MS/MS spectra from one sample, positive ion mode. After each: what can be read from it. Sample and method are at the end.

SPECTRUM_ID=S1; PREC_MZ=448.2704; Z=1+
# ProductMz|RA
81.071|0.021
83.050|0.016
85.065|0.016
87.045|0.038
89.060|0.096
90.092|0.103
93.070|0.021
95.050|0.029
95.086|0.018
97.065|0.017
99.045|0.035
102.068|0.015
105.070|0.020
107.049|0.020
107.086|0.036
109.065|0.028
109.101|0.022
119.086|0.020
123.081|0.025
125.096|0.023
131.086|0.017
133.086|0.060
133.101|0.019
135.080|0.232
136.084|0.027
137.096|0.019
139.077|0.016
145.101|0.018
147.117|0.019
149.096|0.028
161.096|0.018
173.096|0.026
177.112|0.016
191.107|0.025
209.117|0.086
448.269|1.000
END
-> Best ion formula, uncertain: C25H38NO6+. Likely class: Benzene and substituted derivatives. This scan alone may not settle the call. Confidence 0.79. RT 184 s.
Chance of each structure for C25H38NO6 [M]+: 0.12 CC(C)(c1ccc(OCC(O)CO)cc1)c1ccc(OCC(O)C[N+](C)(C)CCO)cc1 (in silico); 0.88 none of these
Annotated peaks: 81.071 C6H9+; 83.050 C5H7O+; 85.065 C5H9O+; 87.045 C4H7O2+; 90.092 C4H12NO+; 93.070 C7H9+; 95.050 C6H7O+; 95.086 C7H11+; 97.065 C6H9O+; 99.045 C5H7O2+; 105.070 C8H9+; 107.049 C7H7O+; 107.086 C8H11+; 109.065 C7H9O+; 109.101 C8H13+; 119.086 C9H11+; 123.081 C8H11O+; 125.096 C8H13O+; 131.086 C10H11+; 135.080 C9H11O+; 137.096 C9H13O+; 145.101 C11H13+; 147.117 C11H15+; 149.096 C10H13O+; 161.096 C11H13O+; 173.096 C12H13O+; 191.107 C12H15O2+; 209.117 C12H17O3+; 448.269 C25H38NO6+ precursor

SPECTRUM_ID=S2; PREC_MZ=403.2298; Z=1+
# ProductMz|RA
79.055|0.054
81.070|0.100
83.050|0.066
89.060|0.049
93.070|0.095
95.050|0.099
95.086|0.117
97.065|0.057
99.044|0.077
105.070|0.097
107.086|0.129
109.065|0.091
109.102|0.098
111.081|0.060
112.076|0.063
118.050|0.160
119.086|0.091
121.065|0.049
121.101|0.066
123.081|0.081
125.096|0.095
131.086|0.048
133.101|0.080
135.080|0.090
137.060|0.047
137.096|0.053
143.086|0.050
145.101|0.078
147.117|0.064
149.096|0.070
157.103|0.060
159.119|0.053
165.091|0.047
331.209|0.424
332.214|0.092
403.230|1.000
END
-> Likely formula C18H36O8 ([M+Na]+, ion C18H36NaO8+). This scan alone may not settle the call. Confidence 0.87. RT 203 s.
Chance of each structure for C18H36O8 [M+Na]+: 0.27 CCC(C)COCCOCCOCCOCCOCCOCCC(=O)O; 0.24 CCCCCOCCOCCOCCOCCOCCOCCC(=O)O; 0.49 none of these
Annotated peaks: 79.055 C6H7+; 81.070 C6H9+; 83.050 C5H7O+; 89.060 C4H9O2+; 93.070 C7H9+; 95.050 C6H7O+; 95.086 C7H11+; 97.065 C6H9O+; 99.044 C5H7O2+; 105.070 C8H9+; 107.086 C8H11+; 109.065 C7H9O+; 109.102 C8H13+; 111.081 C7H11O+; 119.086 C9H11+; 121.065 C8H9O+; 121.101 C9H13+; 123.081 C8H11O+; 125.096 C8H13O+; 131.086 C10H11+; 135.080 C9H11O+; 137.060 C8H9O2+; 137.096 C9H13O+; 143.086 C11H11+; 145.101 C11H13+; 147.117 C11H15+; 149.096 C10H13O+; 165.091 C10H13O2+; 331.209 C15H32NaO6+ loss of C3H4O2; 403.230 C18H36NaO8+ precursor

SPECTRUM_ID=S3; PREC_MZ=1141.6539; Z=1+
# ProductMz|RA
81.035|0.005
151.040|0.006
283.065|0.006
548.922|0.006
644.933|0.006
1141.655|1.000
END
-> Best ion formula, uncertain: C50H102NaO26+. This ion alone may not settle the call. RT 183 s.

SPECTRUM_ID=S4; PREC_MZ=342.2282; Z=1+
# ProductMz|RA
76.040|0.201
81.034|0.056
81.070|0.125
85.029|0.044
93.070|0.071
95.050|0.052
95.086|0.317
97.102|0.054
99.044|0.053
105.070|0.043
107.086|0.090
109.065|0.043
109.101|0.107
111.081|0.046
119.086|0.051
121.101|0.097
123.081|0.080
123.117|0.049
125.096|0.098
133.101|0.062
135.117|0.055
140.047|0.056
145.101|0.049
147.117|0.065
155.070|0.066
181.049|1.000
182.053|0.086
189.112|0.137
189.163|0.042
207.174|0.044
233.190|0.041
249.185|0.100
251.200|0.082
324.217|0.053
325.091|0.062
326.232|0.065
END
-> Small ions: 147.117 C11H15+, 135.117 C10H15+, 125.096 C8H13O+, 123.081 C8H11O+, 121.101 C9H13+, 119.086 C9H11+, 109.101 C8H13+, 107.086 C8H11+, 99.044 C5H7O2+, 97.102 C7H13+, 95.086 C7H11+, 95.050 C6H7O+, 93.070 C7H9+, 81.070 C6H9+, 81.034 C5H5O+, 76.040 C2H6NO2+. No confident formula. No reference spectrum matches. RT 171 s.

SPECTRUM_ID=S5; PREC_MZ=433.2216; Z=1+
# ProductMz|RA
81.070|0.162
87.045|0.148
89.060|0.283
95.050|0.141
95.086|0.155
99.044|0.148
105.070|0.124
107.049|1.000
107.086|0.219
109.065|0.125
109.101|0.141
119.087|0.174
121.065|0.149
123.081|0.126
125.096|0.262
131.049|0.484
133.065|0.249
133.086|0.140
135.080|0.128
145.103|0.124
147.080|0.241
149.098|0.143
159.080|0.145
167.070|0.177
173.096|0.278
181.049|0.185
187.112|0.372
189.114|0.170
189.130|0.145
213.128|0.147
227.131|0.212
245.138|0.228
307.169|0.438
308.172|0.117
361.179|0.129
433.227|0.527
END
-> Likely formula C24H32O7 ([M+H]+, ion C24H33O7+). Confidence 0.77. RT 197 s.
Annotated peaks: 81.070 C6H9+; 95.050 C6H7O+; 95.086 C7H11+; 99.044 C5H7O2+; 105.070 C8H9+; 107.049 C7H7O+; 107.086 C8H11+; 109.065 C7H9O+; 109.101 C8H13+; 121.065 C8H9O+; 123.081 C8H11O+; 125.096 C8H13O+; 131.049 C9H7O+; 133.065 C9H9O+; 135.080 C9H11O+; 147.080 C10H11O+; 159.080 C11H11O+; 167.070 C9H11O3+; 173.096 C12H13O+; 181.049 C9H9O4+; 187.112 C13H15O+; 213.128 C15H17O+; 245.138 C12H21O5+; 307.169 C21H23O2+; 361.179 C24H25O3+ loss of H8O4; 433.227 C24H33O7+ precursor

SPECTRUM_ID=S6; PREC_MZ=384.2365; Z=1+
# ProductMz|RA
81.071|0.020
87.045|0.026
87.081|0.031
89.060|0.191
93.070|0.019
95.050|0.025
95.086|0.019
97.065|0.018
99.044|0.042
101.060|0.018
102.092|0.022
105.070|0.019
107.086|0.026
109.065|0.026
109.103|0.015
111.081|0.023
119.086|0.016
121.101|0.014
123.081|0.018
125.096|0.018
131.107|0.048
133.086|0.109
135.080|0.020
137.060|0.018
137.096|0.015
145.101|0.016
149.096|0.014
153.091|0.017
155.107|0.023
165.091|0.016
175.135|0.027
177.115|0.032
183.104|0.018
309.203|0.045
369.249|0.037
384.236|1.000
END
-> Small ions: 145.101 C11H13+, 135.080 C9H11O+, 131.107 C7H15O2+, 125.096 C8H13O+, 123.081 C8H11O+, 121.101 C9H13+, 119.086 C9H11+, 111.081 C7H11O+, 109.065 C7H9O+, 107.086 C8H11+, 105.070 C8H9+, 102.092 C5H12NO+, 101.060 C5H9O2+, 99.044 C5H7O2+, 97.065 C6H9O+, 95.086 C7H11+, 95.050 C6H7O+, 93.070 C7H9+, 89.060 C4H9O2+, 87.081 C5H11O+, 87.045 C4H7O2+, 81.071 C6H9+. Candidate ion formulas, none certain: C20H34NO6+ 0.19. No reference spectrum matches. RT 170 s.

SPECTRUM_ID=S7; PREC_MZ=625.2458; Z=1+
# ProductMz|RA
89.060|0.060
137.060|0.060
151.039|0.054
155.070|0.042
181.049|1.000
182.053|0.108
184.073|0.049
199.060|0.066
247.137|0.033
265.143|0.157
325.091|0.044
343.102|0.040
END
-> [M+H]+ of C30H40O14; a weak lead is COc1cc(C(=O)OCC2OC(OC3CC4(C)COC(C)(C3)C4(O)C=CC(C)=CC(=O)O)C(O)C(O)C2O)cc(OC)c1O or something close to it. Confidence 0.62. RT 181 s.
Chance of each structure for C30H40O14 [M+H]+: 0.62 COc1cc(C(=O)OCC2OC(OC3CC4(C)COC(C)(C3)C4(O)C=CC(C)=CC(=O)O)C(O)C(O)C2O)cc(OC)c1O; 0.38 none of these
Annotated peaks: 89.060 C4H9O2+; 137.060 C8H9O2+; 151.039 C8H7O3+; 155.070 C8H11O3+; 181.049 C9H9O4+; 199.060 C9H11O5+; 265.143 C15H21O4+; 343.102 C15H19O9+

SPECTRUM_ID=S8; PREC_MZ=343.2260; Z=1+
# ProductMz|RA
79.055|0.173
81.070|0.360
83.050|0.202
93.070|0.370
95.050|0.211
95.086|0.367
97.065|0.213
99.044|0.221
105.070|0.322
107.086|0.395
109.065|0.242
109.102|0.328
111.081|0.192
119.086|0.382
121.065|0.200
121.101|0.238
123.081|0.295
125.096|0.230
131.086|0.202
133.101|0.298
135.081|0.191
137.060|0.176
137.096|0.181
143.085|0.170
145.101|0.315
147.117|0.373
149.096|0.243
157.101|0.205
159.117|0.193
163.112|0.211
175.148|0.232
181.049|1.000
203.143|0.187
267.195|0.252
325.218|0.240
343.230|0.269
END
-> Composition C22H31O3+; not identified further. Confidence 0.98. RT 184 s.
Annotated peaks: 79.055 C6H7+; 81.070 C6H9+; 83.050 C5H7O+; 93.070 C7H9+; 95.050 C6H7O+; 95.086 C7H11+; 97.065 C6H9O+; 99.044 C5H7O2+; 105.070 C8H9+; 107.086 C8H11+; 109.065 C7H9O+; 109.102 C8H13+; 111.081 C7H11O+; 119.086 C9H11+; 121.065 C8H9O+; 121.101 C9H13+; 123.081 C8H11O+; 125.096 C8H13O+; 131.086 C10H11+; 135.081 C9H11O+; 137.060 C8H9O2+; 137.096 C9H13O+; 143.085 C11H11+; 145.101 C11H13+; 147.117 C11H15+; 149.096 C10H13O+; 157.101 C12H13+; 159.117 C12H15+; 163.112 C11H15O+; 175.148 C13H19+; 203.143 C14H19O+; 267.195 C16H27O3+ loss of C6H4; 325.218 C22H29O2+ loss of H2O; 343.230 C22H31O3+ precursor

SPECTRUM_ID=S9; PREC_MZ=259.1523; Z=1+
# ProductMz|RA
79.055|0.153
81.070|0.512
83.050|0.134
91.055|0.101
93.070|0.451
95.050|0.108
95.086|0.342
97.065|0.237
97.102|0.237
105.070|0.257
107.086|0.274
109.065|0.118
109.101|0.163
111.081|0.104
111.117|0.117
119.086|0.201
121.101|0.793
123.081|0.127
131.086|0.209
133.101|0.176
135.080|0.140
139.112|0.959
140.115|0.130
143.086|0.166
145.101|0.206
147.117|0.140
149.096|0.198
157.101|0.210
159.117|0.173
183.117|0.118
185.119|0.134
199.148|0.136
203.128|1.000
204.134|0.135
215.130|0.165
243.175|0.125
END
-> Small ions: 159.117 C12H15+, 157.101 C12H13+, 147.117 C11H15+, 145.101 C11H13+, 143.086 C11H11+, 131.086 C10H11+, 123.081 C8H11O+, 121.101 C9H13+, 119.086 C9H11+, 111.117 C8H15+, 111.081 C7H11O+, 109.101 C8H13+, 109.065 C7H9O+, 107.086 C8H11+, 105.070 C8H9+, 97.102 C7H13+, 95.086 C7H11+, 93.070 C7H9+, 91.055 C7H7+, 81.070 C6H9+, 79.055 C6H7+. No confident formula. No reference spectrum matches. RT 183 s.

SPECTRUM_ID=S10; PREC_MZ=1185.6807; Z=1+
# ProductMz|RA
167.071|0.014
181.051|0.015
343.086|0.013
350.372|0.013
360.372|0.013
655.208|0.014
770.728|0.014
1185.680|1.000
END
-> [M+Na]+ of C52H106O27; best candidate, uncertain: OCCOCCOCCOCCOCCOCCOCCOCCOCCOCCOCCOCCOCCOCCOCCOCCOCCOCCOCCOCCOCCOCCOCCOCCOCCOCCO. This ion alone may not settle the call. Confidence 0.51. RT 186 s.
Annotated peaks: 167.071 C9H11O3+; 181.051 C9H9O4+; 343.086 C9H20NaO12+; 1185.680 C52H106NaO27+ precursor

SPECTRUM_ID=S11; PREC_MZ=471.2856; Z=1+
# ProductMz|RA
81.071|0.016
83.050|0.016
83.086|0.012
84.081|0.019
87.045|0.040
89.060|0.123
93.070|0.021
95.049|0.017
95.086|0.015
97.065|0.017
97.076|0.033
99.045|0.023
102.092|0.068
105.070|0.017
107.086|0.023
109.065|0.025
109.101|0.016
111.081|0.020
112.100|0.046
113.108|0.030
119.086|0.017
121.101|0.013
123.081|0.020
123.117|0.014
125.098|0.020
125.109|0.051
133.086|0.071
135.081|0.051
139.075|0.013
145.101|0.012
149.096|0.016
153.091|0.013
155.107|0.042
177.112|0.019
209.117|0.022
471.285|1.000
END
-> Small ions: 155.107 C9H15O2+, 145.101 C11H13+, 135.081 C9H11O+, 123.117 C9H15+, 123.081 C8H11O+, 121.101 C9H13+, 119.086 C9H11+, 113.108 C6H13N2+, 111.081 C7H11O+, 109.101 C8H13+, 109.065 C7H9O+, 107.086 C8H11+, 105.070 C8H9+, 102.092 C5H12NO+, 99.045 C5H7O2+, 97.076 C5H9N2+, 97.065 C6H9O+, 95.086 C7H11+, 95.049 C6H7O+, 93.070 C7H9+, 89.060 C4H9O2+, 87.045 C4H7O2+, 84.081 C5H10N+, 83.086 C6H11+, 83.050 C5H7O+. No confident formula. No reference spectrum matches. RT 182 s.

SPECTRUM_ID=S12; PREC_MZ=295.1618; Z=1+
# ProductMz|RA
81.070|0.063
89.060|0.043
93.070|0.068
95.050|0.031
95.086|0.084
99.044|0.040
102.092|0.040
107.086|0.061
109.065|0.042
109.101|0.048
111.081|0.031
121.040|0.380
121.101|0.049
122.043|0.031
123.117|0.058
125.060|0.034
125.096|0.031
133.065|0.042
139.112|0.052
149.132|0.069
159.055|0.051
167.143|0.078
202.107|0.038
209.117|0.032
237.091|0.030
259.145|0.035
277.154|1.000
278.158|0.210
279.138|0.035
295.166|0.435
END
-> Likely metal adduct ion. Confidence 0.53. RT 183 s.

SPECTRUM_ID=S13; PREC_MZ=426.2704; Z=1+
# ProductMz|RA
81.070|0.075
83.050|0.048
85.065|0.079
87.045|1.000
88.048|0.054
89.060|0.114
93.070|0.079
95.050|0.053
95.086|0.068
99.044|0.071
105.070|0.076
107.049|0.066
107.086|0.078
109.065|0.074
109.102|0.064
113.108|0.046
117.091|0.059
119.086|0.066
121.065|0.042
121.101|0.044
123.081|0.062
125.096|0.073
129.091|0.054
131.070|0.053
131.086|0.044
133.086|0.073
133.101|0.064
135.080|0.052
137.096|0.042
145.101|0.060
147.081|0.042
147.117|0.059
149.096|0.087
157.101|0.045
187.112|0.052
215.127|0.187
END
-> Best ion formula, uncertain: C19H40NO9+. The call may need more than this one scan. Confidence 0.62. RT 196 s.
Annotated peaks: 81.070 C6H9+; 83.050 C5H7O+; 85.065 C5H9O+; 87.045 C4H7O2+; 89.060 C4H9O2+; 93.070 C7H9+; 95.050 C6H7O+; 95.086 C7H11+; 99.044 C5H7O2+; 105.070 C8H9+; 107.049 C7H7O+; 107.086 C8H11+; 109.065 C7H9O+; 109.102 C8H13+; 117.091 C6H13O2+; 119.086 C9H11+; 121.065 C8H9O+; 121.101 C9H13+; 123.081 C8H11O+; 125.096 C8H13O+; 129.091 C7H13O2+; 131.070 C6H11O3+; 131.086 C10H11+; 135.080 C9H11O+; 137.096 C9H13O+; 145.101 C11H13+; 147.081 C10H11O+; 147.117 C11H15+; 149.096 C10H13O+; 157.101 C12H13+; 187.112 C13H15O+; 215.127 C11H19O4+

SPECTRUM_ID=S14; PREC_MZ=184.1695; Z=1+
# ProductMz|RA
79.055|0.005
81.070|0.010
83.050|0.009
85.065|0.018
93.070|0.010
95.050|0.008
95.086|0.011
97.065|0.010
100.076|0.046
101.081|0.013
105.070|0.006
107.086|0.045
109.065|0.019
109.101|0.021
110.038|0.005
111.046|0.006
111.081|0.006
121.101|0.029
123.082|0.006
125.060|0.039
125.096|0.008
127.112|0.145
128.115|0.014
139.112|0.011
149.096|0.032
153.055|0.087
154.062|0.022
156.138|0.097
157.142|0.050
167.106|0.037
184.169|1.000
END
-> Best ion formula, uncertain: C11H22NO+. Confidence 0.64. RT 174 s.
Chance of each structure for C11H21NO [M+H]+: 0.10 N-cyclopropyloctanamide, CCCCCCCC(=O)NC1CC1; 0.90 none of these
Annotated peaks: 81.070 C6H9+; 83.050 C5H7O+; 85.065 C5H9O+ loss of C6H13N; 93.070 C7H9+ loss of C4H13NO; 95.050 C6H7O+ loss of C5H15N; 95.086 C7H11+ loss of C4H11NO; 97.065 C6H9O+ loss of C5H13N; 100.076 C5H10NO+ loss of C6H12; 107.086 C8H11+ loss of C3H11NO; 109.101 C8H13+ loss of C3H9NO; 111.081 C7H11O+ loss of C4H11N; 121.101 C9H13+ loss of C2H9NO; 125.096 C8H13O+ loss of C3H9N; 127.112 C8H15O+ loss of C3H7N; 139.112 C9H15O+ loss of C2H7N; 156.138 C9H18NO+ loss of C2H4; 184.169 C11H22NO+ precursor

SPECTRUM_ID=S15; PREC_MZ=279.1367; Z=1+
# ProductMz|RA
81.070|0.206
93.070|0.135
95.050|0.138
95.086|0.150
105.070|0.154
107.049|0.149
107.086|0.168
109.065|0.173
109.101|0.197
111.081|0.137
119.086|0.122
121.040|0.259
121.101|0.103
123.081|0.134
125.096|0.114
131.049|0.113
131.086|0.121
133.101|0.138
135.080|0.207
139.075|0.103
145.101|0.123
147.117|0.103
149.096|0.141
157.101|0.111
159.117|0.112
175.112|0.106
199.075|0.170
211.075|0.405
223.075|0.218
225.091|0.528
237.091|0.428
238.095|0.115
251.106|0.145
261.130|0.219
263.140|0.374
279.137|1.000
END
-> Likely formula C19H18O2 ([M+H]+, ion C19H19O2+). Confidence 0.74. RT 181 s.
Annotated peaks: 81.070 C6H9+; 93.070 C7H9+; 95.050 C6H7O+; 95.086 C7H11+; 105.070 C8H9+; 107.049 C7H7O+; 107.086 C8H11+; 109.065 C7H9O+; 109.101 C8H13+; 111.081 C7H11O+; 119.086 C9H11+; 121.101 C9H13+; 123.081 C8H11O+; 125.096 C8H13O+; 131.049 C9H7O+; 131.086 C10H11+; 135.080 C9H11O+; 139.075 C8H11O2+; 145.101 C11H13+; 147.117 C11H15+; 149.096 C10H13O+; 157.101 C12H13+; 159.117 C12H15+; 175.112 C12H15O+; 199.075 C13H11O2+ loss of C6H8; 211.075 C14H11O2+ loss of C5H8; 223.075 C15H11O2+ loss of C4H8; 225.091 C15H13O2+ loss of C4H6; 237.091 C16H13O2+ loss of C3H6; 251.106 C17H15O2+ loss of C2H4; 279.137 C19H19O2+ precursor

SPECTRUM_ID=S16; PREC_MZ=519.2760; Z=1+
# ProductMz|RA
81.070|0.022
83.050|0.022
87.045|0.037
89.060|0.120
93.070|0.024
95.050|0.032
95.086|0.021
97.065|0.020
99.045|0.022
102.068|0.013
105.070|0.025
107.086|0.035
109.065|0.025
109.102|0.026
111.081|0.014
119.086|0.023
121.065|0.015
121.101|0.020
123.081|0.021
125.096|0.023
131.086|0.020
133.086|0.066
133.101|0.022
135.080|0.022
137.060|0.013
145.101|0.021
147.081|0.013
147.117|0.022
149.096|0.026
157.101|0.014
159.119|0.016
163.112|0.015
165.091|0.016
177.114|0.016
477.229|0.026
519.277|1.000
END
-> Likely formula C23H44O11 ([M+Na]+, ion C23H44NaO11+). This ion alone may not settle the call. Confidence 0.84. RT 203 s.
Annotated peaks: 81.070 C6H9+; 83.050 C5H7O+; 89.060 C4H9O2+; 93.070 C7H9+; 95.050 C6H7O+; 95.086 C7H11+; 97.065 C6H9O+; 99.045 C5H7O2+; 105.070 C8H9+; 107.086 C8H11+; 109.065 C7H9O+; 109.102 C8H13+; 111.081 C7H11O+; 119.086 C9H11+; 121.065 C8H9O+; 121.101 C9H13+; 123.081 C8H11O+; 125.096 C8H13O+; 131.086 C10H11+; 135.080 C9H11O+; 137.060 C8H9O2+; 145.101 C11H13+; 147.081 C10H11O+; 147.117 C11H15+; 149.096 C10H13O+; 157.101 C12H13+; 163.112 C11H15O+; 165.091 C10H13O2+; 519.277 C23H44NaO11+ precursor

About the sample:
Source given for the study: environmental samples
MS platform: Q Exactive
Study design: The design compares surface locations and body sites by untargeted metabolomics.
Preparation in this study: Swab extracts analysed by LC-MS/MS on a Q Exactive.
Area: passenger
Material: car surface swab
Dataset: MS Human habitat Group 3
Keywords: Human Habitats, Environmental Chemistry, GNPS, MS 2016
